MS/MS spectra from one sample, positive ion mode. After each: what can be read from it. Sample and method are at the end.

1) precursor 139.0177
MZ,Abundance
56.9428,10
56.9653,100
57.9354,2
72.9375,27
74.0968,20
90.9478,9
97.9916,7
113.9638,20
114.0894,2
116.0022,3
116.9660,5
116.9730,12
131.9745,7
Reads as inorganic or metal-containing ion. Retention time: 3.7 min.

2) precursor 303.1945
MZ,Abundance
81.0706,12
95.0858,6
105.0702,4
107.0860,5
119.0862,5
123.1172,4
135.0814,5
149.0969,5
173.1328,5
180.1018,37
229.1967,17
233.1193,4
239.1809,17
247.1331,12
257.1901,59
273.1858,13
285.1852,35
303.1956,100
Likely formula C19H26O3 ([M+H]+, ion C19H27O3+). Retention time: 3.9 min.
Fragment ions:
- 81.0706: C6H9+
- 95.0858: C7H11+
- 105.0702: C8H9+
- 107.0860: C8H11+
- 119.0862: C9H11+
- 123.1172: C9H15+
- 135.0814: C9H11O+
- 149.0969: C10H13O+
- 173.1328: C13H17+
- 239.1809: C18H23+ (loss of CH2O2 + H2O)
- 247.1331: C15H19O3+ (loss of C4H8)
- 257.1901: C18H25O+ (loss of CH2O2)
- 273.1858: C18H25O2+ (loss of CH2O)
- 285.1852: C19H25O2+ (loss of H2O)
- 303.1956: C19H27O3+ precursor

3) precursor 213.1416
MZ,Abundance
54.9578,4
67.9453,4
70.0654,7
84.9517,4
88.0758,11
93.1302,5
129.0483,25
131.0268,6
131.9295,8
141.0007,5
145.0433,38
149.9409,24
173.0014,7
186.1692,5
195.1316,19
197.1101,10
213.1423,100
Mass differences fit H2O to 195.1316. Small ions: 70.0654 C4H8N+. Retention time: 3.6 min.

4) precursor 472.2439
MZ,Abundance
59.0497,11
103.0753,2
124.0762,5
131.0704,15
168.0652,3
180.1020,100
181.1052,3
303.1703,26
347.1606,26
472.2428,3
Tentative composition C25H34N3O6+. This scan alone may not settle the call. Retention time: 3.8 min.
Fragment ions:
- 59.0497: C3H7O+
- 124.0762: C7H10NO+
- 131.0704: C6H11O3+
- 180.1020: C10H14NO2+
- 303.1703: C17H23N2O3+
- 347.1606: C18H23N2O5+
- 472.2428: C25H34N3O6+ precursor

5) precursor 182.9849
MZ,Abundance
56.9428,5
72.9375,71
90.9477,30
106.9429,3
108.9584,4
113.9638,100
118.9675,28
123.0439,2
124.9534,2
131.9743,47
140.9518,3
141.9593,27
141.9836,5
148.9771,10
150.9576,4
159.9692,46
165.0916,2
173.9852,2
Reads as inorganic or metal-containing ion. Retention time: 3.7 min.

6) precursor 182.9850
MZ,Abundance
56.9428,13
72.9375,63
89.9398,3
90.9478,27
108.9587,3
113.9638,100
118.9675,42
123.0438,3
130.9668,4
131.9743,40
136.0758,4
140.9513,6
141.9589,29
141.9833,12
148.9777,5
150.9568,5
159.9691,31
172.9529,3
Reads as inorganic or metal-containing ion. Retention time: 4.2 min.

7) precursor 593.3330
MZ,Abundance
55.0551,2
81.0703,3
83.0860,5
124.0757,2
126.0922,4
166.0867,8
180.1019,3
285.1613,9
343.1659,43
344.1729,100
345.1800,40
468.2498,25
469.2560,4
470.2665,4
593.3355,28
Likely formula C33H44N4O6 ([M+H]+, ion C33H45N4O6+). Retention time: 3.8 min.
Fragment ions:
- 83.0860: C6H11+
- 166.0867: C9H12NO2+
- 285.1613: C17H21N2O2+
- 343.1659: C19H23N2O4+
- 344.1729: C19H24N2O4+•
- 345.1800: C19H25N2O4+
- 468.2498: C26H34N3O5+
- 593.3355: C33H45N4O6+ precursor
Possible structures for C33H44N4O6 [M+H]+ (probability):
- CCC1=C(C)C(Cc2[nH]c(C=C3N=C(CC4NC(=O)C(C)C4CC)C(C)=C3CCC(=O)O)c(CCC(=O)O)c2C)NC1=O (in silico): 16%
- not listed: 84%

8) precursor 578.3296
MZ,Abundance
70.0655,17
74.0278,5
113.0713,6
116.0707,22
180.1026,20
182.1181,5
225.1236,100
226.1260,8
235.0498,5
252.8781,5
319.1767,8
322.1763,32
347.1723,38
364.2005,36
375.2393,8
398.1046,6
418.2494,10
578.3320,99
Small ions: 116.0707 C5H10NO2+, 113.0713 C5H9N2O+, 70.0655 C4H8N+. Retention time: 3.6 min.

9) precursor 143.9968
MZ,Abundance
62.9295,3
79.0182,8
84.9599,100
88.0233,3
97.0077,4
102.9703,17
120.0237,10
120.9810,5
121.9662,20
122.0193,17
Reads as inorganic or metal-containing ion. Retention time: 3.8 min.

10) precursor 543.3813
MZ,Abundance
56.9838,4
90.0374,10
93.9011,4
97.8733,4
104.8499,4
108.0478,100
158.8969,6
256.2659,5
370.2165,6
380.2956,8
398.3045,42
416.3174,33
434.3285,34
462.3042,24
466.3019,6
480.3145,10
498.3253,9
Tentative composition C29H55N2O5S+. Retention time: 4.0 min.
Fragment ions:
- 90.0374: C3H8NS+
- 108.0478: C3H10NOS+
- 380.2956: C26H38NO+
- 398.3045: C26H40NO2+
- 462.3042: C27H44NO3S+ (loss of C2H11NO2)
- 480.3145: C27H46NO4S+ (loss of C2H9NO)
- 498.3253: C27H48NO5S+ (loss of C2H7N)

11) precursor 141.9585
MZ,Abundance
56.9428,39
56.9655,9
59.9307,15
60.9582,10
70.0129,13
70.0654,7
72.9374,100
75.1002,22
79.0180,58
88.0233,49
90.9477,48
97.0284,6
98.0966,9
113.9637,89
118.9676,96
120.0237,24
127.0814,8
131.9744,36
Reads as inorganic or metal-containing ion. Retention time: 4.1 min.

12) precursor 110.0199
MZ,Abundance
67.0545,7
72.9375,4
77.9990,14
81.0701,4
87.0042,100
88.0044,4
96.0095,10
Probably not a sample metabolite as such: magnesium adduct ion, MgC2H4N3O+. This scan alone may not settle the call. Retention time: 4.1 min.

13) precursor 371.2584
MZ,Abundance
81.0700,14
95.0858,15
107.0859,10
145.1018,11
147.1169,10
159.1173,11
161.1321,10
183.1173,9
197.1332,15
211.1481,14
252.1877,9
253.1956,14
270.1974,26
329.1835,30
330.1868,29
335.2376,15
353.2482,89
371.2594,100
Likely formula C24H38O5 ([M+H-2H2O]+, ion C24H35O3+). Retention time: 4.1 min.
Fragment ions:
- 81.0700: C6H9+
- 95.0858: C7H11+
- 107.0859: C8H11+
- 145.1018: C11H13+
- 147.1169: C11H15+
- 159.1173: C12H15+
- 161.1321: C12H17+
- 183.1173: C14H15+
- 197.1332: C15H17+
- 211.1481: C16H19+
- 253.1956: C19H25+
- 270.1974: C19H26O+•
- 335.2376: C24H31O+ (loss of 2 H2O)
- 353.2482: C24H33O2+ (loss of H2O)
- 371.2594: C24H35O3+ precursor
Possible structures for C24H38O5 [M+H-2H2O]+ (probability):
- CC(CCC(=O)O)C1CCC2C3C(=CC(O)C12C)C1(C)CCC(O)CC1CC3O: 11%
- CC(CCC(=O)O)C1CCC2C3C(=O)C(O)C4CC(O)CCC4(C)C3CCC12C: 7%
- not listed: 82%

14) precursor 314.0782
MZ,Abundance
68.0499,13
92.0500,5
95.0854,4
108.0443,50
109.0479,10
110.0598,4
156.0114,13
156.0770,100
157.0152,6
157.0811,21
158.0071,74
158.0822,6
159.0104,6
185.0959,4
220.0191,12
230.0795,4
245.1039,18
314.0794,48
Small ions: 92.0500 C6H6N+, 68.0499 C4H6N+. Retention time: 3.7 min.

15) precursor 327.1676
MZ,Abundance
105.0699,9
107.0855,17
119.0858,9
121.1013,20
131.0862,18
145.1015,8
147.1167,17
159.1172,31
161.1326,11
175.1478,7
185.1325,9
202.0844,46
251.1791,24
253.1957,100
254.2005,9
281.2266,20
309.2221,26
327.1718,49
Tentative composition C17H24N2NaO3+. This scan alone may not settle the call. Retention time: 3.9 min.

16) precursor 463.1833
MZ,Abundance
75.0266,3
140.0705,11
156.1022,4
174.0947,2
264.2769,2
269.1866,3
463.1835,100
[M+Na]+ of C24H28N2O6, probably Diferuloyl putrescine, COc1cc(C=CC(=O)NCCCCNC(=O)C=Cc2ccc(O)c(OC)c2)ccc1O. Another ion of the same compound would help confirm this. Retention time: 3.8 min.
Fragment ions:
- 140.0705: C7H10NO2+
- 156.1022: C8H14NO2+
- 463.1835: C24H28N2NaO6+ precursor

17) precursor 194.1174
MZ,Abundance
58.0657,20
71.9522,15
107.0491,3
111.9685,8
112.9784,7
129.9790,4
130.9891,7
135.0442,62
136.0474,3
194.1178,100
Likely formula C11H16NO2 ([M]+, ion C11H16NO2+). Retention time: 4.2 min.
Fragment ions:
- 58.0657: C3H8N+
- 107.0491: C7H7O+ (loss of C4H9NO)
- 135.0442: C8H7O2+ (loss of C3H9N)
- 194.1178: C11H16NO2+ precursor
Possible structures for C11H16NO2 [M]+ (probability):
- (4-carboxyphenyl)methyl-trimethylazanium, C[N+](C)(C)Cc1ccc(C(=O)O)cc1: 48%
- (3-carboxyphenyl)methyl-trimethylazanium, C[N+](C)(C)Cc1cccc(C(=O)O)c1: 3%
- not listed: 49%

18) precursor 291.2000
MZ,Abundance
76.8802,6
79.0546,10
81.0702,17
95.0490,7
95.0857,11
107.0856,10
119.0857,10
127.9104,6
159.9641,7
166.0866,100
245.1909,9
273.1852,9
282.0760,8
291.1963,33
Small ions: 81.0702 C6H9+, 79.0546 C6H7+. Retention time: 3.6 min.

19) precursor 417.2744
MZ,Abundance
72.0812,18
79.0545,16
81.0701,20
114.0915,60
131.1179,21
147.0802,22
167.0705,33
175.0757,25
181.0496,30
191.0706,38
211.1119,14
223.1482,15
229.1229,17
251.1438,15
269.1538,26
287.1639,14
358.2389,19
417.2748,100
Tentative composition C24H37N2O4+. Retention time: 4.0 min.
Fragment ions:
- 72.0812: C4H10N+
- 79.0545: C6H7+
- 81.0701: C6H9+
- 114.0915: C6H12NO+
- 131.1179: C6H15N2O+
- 147.0802: C10H11O+
- 167.0705: C9H11O3+
- 175.0757: C11H11O2+
- 181.0496: C9H9O4+
- 191.0706: C11H11O3+
- 211.1119: C15H15O+
- 223.1482: C17H19+
- 229.1229: C15H17O2+
- 269.1538: C18H21O2+
- 287.1639: C18H23O3+
- 358.2389: C22H32NO3+ (loss of C2H5NO)
- 417.2748: C24H37N2O4+ precursor

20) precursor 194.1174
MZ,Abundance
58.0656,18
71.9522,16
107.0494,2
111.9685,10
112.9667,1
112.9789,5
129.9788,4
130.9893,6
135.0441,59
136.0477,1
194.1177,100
Likely formula C11H16NO2 ([M]+, ion C11H16NO2+). Retention time: 3.7 min.
Fragment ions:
- 58.0656: C3H8N+
- 135.0441: C8H7O2+ (loss of C3H9N)
- 194.1177: C11H16NO2+ precursor
Possible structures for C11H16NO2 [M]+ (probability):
- (4-carboxyphenyl)methyl-trimethylazanium, C[N+](C)(C)Cc1ccc(C(=O)O)cc1: 48%
- (3-carboxyphenyl)methyl-trimethylazanium, C[N+](C)(C)Cc1cccc(C(=O)O)c1: 3%
- not listed: 49%

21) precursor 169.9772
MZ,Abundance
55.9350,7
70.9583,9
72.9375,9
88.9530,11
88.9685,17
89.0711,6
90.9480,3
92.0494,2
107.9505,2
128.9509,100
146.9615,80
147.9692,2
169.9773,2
Reads as inorganic or metal-containing ion. Retention time: 4.1 min.

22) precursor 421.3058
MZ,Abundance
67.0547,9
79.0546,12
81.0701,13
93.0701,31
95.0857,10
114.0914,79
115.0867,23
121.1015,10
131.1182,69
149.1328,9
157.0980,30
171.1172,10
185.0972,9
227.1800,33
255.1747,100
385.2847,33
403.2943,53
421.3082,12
Ranked ion formulas (unconfirmed): C24H41N2O4+ (87% of fragment height). The first would be C24H40N2O4 as [M+H]+. Under C24H41N2O4+: fragments: 403.2943 C24H39N2O3+, 385.2847 C24H37N2O2+, 227.1800 C17H23+, 185.0972 C13H13O+, 171.1172 C13H15+, 157.0980 C7H13N2O2+, 149.1328 C11H17+, 131.1182 C6H15N2O+, 121.1015 C9H13+, 115.0867 C5H11N2O+, 114.0914 C6H12NO+, 95.0857 C7H11+, 93.0701 C7H9+, 81.0701 C6H9+, 79.0546 C6H7+, 67.0547 C5H7+. Mass differences fit 2 H2O to 385.2847. Retention time: 3.7 min.

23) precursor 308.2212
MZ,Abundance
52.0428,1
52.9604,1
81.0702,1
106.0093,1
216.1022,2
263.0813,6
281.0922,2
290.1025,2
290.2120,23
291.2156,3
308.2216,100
Ion formula C18H30NO3+; adduct and structure open. This scan alone may not settle the call. Retention time: 4.0 min.
Fragment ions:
- 81.0702: C6H9+
- 290.2120: C18H28NO2+ (loss of H2O)
- 308.2216: C18H30NO3+ precursor
Possible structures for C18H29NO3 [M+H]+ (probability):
- O=C(O)CC1(CN2CC3(CCCCC3)CC2=O)CCCCC1: 17%
- not listed: 83%

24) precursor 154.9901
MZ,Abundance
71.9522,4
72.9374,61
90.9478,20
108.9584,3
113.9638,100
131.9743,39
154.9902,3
Reads as inorganic or metal-containing ion. Retention time: 3.9 min.

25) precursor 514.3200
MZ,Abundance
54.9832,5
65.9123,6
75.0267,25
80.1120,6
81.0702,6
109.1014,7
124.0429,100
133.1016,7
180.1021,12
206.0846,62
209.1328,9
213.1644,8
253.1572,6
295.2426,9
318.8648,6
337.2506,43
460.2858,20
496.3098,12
[M+H]+ of C27H47NO6S; a weak lead is CC(CCC(=O)NCCS(C)(=O)=O)C1CCC2C3C(O)CC4CC(O)CCC4(C)C3CC(O)C12C or something close to it. Retention time: 3.9 min.
Fragment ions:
- 75.0267: C3H7S+
- 81.0702: C6H9+
- 109.1014: C8H13+
- 124.0429: C3H10NO2S+
- 133.1016: C10H13+
- 180.1021: C10H14NO2+
- 206.0846: C8H16NO3S+
- 209.1328: C16H17+
- 213.1644: C16H21+
- 496.3098: C27H46NO5S+ (loss of H2O)
Possible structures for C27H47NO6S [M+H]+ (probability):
- CC(CCC(=O)NCCS(C)(=O)=O)C1CCC2C3C(O)CC4CC(O)CCC4(C)C3CC(O)C12C: 25%
- CC(CCC(=O)NCCS(C)(=O)=O)C1CCC2C3C(O)C(O)C4CC(O)CCC4(C)C3CCC12C (in silico): 6%
- not listed: 69%

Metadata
Source: Rattus norvegicus
Acquired on: Q Exactive
Preparation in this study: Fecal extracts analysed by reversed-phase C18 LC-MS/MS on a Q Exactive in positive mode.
This injection: material: feces; treatment: control diet
Dataset: ONR Primary - Rat - fecal
Repository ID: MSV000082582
